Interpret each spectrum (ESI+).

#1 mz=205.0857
149.0232;1.00 C8H5O3+ from *C(=O)c1ccccc1C(=O)O, 113.9636;0.42, 131.9741;0.16, 57.0703;0.08 C4H9+ from *CCCC, 150.0260;0.04, 121.0280;0.04,
72.9373;0.03, 154.9907;0.02, 187.1479;0.02, 84.9598;0.01, 107.0857;0.01
ID: [M+H-H2O]+ of C12H14O4, probably Monobutyl phthalate, CCCCOC(=O)c1ccccc1C(=O)O. It comes off at 408 s.
Structure candidates for C12H14O4 [M+H-H2O]+, most likely first: Monobutyl phthalate, CCCCOC(=O)c1ccccc1C(=O)O 0.74 | not listed 0.26

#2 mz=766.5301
89.0596;1.00 C4H9O2+, 133.0858;0.46 C6H13O3+, 87.0439;0.27 C4H7O2+, 71.0857;0.26 C5H11+, 291.2312;0.26 C19H31O2+, 85.1013;0.18 C6H13+,
247.2057;0.16 C17H27O+, 121.0649;0.09 C8H9O+, 57.0704;0.06 C4H9+, 131.0705;0.06 C6H11O3+, 207.1455;0.04, 147.0804;0.04,
246.9304;0.03, 51.0722;0.03
ID: Tentatively CCCCCCCCCc1ccc(OCCOCCOCCOCCOCCOCCOCCOCCOCCOCCOCCOCCO)cc1 or a related isomer (C39H72O13, [M+NH4]+). Class: Phenol ethers. It comes off at 410 s.
Structure candidates for C39H72O13 [M+NH4]+, most likely first: CCCCCCCCCc1ccc(OCCOCCOCCOCCOCCOCCOCCOCCOCCOCCOCCOCCO)cc1 0.34 | CCCCCCC(C)(C)c1ccc(OCCOCCOCCOCCOCCOCCOCCOCCOCCOCCOCCOCCO)cc1 0.10 | CCC(C)CCC(CC)c1ccc(OCCOCCOCCOCCOCCOCCOCCOCCOCCOCCOCCOCCO)cc1 0.06 | CCCCC(CCCC)c1ccc(OCCOCCOCCOCCOCCOCCOCCOCCOCCOCCOCCOCCO)cc1 0.03 | not listed 0.47

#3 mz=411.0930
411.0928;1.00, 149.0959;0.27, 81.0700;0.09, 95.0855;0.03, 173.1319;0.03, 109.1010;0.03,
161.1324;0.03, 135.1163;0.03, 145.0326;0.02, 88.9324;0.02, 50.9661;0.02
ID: Fragments with one fitting formula: 173.1319 C13H17+, 161.1324 C12H17+, 149.0959 C10H13O+, 135.1163 C10H15+, 109.1010 C8H13+, 95.0855 C7H11+, 81.0700 C6H9+. Tentative formulas, best first: C18H19O11+, score 0.43. It comes off at 407 s.

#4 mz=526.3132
341.3049;1.00 C21H41O3+, 88.0393;0.67 C3H6NO2+, 155.0103;0.41 C3H8O5P+, 106.0498;0.33 C3H8NO3+, 57.0703;0.18 C4H9+, 71.0858;0.13 C5H11+,
354.3011;0.12 C21H40NO3+, 81.0700;0.11 C6H9+, 95.0854;0.11 C7H11+, 342.3081;0.11, 85.1012;0.11 C6H13+, 60.0448;0.11 C2H6NO+,
98.9841;0.10 H4O4P+, 421.2714;0.08 C21H42O6P+, 173.0218;0.07 C3H10O6P+, 83.0856;0.04 C6H11+, 97.1014;0.04, 123.1165;0.04
ID: Tentatively the lipid LPS 18:0 (C24H48NO9P, [M+H]+). It comes off at 407 s.

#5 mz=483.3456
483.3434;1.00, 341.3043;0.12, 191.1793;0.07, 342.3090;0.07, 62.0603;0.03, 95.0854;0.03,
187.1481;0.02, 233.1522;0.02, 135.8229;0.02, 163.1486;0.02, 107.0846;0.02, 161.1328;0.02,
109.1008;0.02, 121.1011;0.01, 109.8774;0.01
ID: Fragments with one fitting formula: 163.1486 C12H19+, 161.1328 C12H17+, 121.1011 C9H13+, 109.1008 C8H13+, 95.0854 C7H11+, 62.0603 C2H8NO+. It comes off at 411 s.

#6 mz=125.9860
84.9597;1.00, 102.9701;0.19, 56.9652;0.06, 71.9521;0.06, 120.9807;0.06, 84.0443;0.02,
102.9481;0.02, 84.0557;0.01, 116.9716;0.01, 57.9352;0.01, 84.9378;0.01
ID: Probably not a sample metabolite as such: calcium adduct ion, CaC3H4NO2+. It comes off at 411 s.

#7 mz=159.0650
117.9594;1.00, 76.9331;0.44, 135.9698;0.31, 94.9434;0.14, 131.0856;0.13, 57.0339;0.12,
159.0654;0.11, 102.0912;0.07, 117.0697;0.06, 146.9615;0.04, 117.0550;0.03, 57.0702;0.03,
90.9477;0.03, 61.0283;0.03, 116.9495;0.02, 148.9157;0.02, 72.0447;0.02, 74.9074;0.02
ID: Reads as inorganic or metal-containing ion. A better scan would help confirm this. It comes off at 409 s.

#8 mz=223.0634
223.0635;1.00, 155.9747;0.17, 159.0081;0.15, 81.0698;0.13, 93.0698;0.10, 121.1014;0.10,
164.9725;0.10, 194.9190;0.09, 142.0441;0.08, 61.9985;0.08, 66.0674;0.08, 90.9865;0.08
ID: Reads as inorganic or metal-containing ion. A better scan would help confirm this. It comes off at 407 s.

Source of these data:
Sample origin: Mus musculus
Acquired on: Q Exactive
Method: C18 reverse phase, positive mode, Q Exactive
Latitude and longitude as deposited: 42.06 N, 87.67 W
Time: post stress
Material: stool
Extract: methanol-water (1:1)
Sleep: ad libitum
Treatment: MV
Strain: C57BL/6N
Dataset: ONR Primary - Stool
Keywords: sleep, GNPS, ONR, Stool, Metabolomics
